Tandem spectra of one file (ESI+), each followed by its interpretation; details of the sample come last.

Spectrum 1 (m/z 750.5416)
266.328[3.2]
361.311[19.8] [C24H41O2+]
364.302[100.0]
387.326[48.4] [C26H43O2+]
390.293[86.4]
484.310[1.4]
510.346[1.8]
609.560[6.9] [C42H73O2+]
732.596[23.6]
Result: The ion is C43H77NO7P+. Likely class: Glycerophospholipids. A better scan would help confirm this. (p = 0.95). It comes off at 20.4 min.

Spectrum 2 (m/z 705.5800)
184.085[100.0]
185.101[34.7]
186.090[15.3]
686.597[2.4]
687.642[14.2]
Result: Ion formula probably C40H82O7P+. A better scan would help confirm this. (p = 0.73). It comes off at 18.5 min.

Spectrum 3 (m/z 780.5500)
100.120[5.8]
146.982[47.9] [C2H5NaO4P+]
242.847[8.0]
277.172[6.2]
295.984[7.5]
306.311[6.2]
344.174[6.2]
375.740[5.9]
433.995[5.9]
445.709[6.2]
475.226[6.0]
534.084[7.4]
575.502[40.8]
597.485[100.0]
721.478[63.3] [C39H71NaO8P+ (C3H9N lost)]
771.687[6.4]
780.554[32.6] [C42H80NNaO8P+ (precursor)]
Result: Likely formula C42H80NO8P ([M+Na]+, ion C42H80NNaO8P+). Likely class: Glycerophospholipids. (p = 0.80). It comes off at 19.1 min.

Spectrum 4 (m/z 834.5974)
95.085[1.1]
146.982[71.5] [C2H5NaO4P+]
184.073[18.3]
341.305[5.4] [C21H41O3+]
469.269[2.0]
491.253[6.0] [C25H41NaO6P+]
506.360[1.2]
528.340[1.3]
629.550[32.8]
651.532[100.0]
775.523[16.6] [C43H77NaO8P+ (C3H9N lost)]
834.598[4.8] [C46H86NNaO8P+ (precursor)]
Result: Ion formula probably C46H86NNaO8P+. Likely class: Glycerophospholipids. (p = 0.59). It comes off at 21.8 min.

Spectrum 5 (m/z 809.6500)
105.933[2.7]
146.982[14.9]
167.180[2.8]
182.107[3.2]
184.073[100.0] [C5H15NO4P+]
300.953[2.5]
429.171[2.6]
448.509[3.3]
465.227[3.3]
532.779[3.1]
604.532[4.7]
626.519[28.4]
638.468[3.4]
651.523[3.3]
674.545[3.7]
682.839[2.9]
750.510[18.6]
Result: A weak lead: SM 42:4;O2, C47H89N2O6P, [M+H]+. A better scan would help confirm this. (p = 0.66). It comes off at 21.0 min.

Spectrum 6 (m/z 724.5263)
266.221[1.8]
269.151[1.0]
361.237[30.2] [C22H33O4+]
364.215[100.0] [C21H33O3P+•]
484.277[1.5]
583.558[2.5]
706.472[12.3]
Result: Probably PE 36:3, C41H76NO8P, as [M+H-H2O]+. A better scan would help confirm this. (p = 0.74). It comes off at 20.4 min.

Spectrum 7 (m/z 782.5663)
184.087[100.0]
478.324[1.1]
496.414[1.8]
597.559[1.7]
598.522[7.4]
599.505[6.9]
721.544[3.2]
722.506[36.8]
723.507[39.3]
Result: Ion formula probably C44H81NO8P+. A better scan would help confirm this. It comes off at 19.1 min.

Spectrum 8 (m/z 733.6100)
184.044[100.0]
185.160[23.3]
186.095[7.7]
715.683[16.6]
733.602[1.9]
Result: Ion formula probably C42H86O7P+. It comes off at 20.4 min.

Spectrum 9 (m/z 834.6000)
146.982[38.1] [C2H5NaO4P+]
184.073[4.0]
341.305[1.4]
469.270[1.1]
491.253[3.1]
629.550[21.8]
651.532[100.0]
775.524[54.6] [C43H77NaO8P+ (C3H9N lost)]
834.599[32.0] [C46H86NNaO8P+ (precursor)]
Result: Ion formula probably C46H86NNaO8P+. Likely class: Glycerophospholipids. (p = 0.59). It comes off at 21.6 min.

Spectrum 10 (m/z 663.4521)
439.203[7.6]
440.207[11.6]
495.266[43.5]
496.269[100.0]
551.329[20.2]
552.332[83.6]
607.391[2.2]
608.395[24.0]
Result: Likely Tris(2,4-di-tert-butylphenyl)phosphate, CC(C)(C)c1ccc(OP(=O)(Oc2ccc(C(C)(C)C)cc2C(C)(C)C)Oc2ccc(C(C)(C)C)cc2C(C)(C)C)c(C(C)(C)C)c1 (C42H63O4P, [M+H]+). It comes off at 21.2 min.

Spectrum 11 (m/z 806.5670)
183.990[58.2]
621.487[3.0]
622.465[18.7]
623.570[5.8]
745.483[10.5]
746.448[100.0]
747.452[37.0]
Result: Ion formula probably C46H81NO8P+. Much of the strong signal is not assigned to this ion. It comes off at 17.8 min.

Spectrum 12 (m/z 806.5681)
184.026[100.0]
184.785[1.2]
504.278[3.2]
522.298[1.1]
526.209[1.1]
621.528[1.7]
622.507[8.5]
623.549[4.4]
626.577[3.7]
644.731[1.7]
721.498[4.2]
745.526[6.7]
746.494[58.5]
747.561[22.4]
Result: Ion formula probably C46H81NO8P+. It comes off at 18.1 min.

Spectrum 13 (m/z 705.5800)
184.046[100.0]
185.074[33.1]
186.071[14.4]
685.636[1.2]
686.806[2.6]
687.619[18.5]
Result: Ion formula probably C40H82O7P+. A better scan would help confirm this. Much of the strong signal is not assigned to this ion. It comes off at 18.3 min.

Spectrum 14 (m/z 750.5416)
361.276[22.4] [C26H35N+•]
364.270[20.9]
387.295[9.6]
390.280[100.0] [C27H36NO+]
484.397[1.2]
609.527[3.2]
732.591[15.6]
Result: Ion formula probably C43H77NO7P+. (p = 0.73). It comes off at 20.5 min.

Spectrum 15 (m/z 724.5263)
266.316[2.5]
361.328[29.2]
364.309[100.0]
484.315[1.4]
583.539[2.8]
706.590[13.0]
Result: Ion formula probably C41H75NO7P+. Likely class: Glycerophospholipids. A better scan would help confirm this. (p = 0.85). It comes off at 20.2 min.

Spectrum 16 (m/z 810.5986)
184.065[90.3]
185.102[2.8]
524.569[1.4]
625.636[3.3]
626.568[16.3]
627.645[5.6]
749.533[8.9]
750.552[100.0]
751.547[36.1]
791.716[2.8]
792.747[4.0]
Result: Ion formula probably C46H85NO8P+. It comes off at 21.0 min.

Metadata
Organism or sample type: Homo sapiens
Acquired on: LTQ Velos ETD
Study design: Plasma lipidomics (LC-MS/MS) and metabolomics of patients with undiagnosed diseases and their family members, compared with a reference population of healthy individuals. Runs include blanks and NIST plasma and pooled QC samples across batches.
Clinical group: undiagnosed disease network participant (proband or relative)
Material: blood plasma
Method: LC-MS/MS lipidomics, positive mode
Dataset: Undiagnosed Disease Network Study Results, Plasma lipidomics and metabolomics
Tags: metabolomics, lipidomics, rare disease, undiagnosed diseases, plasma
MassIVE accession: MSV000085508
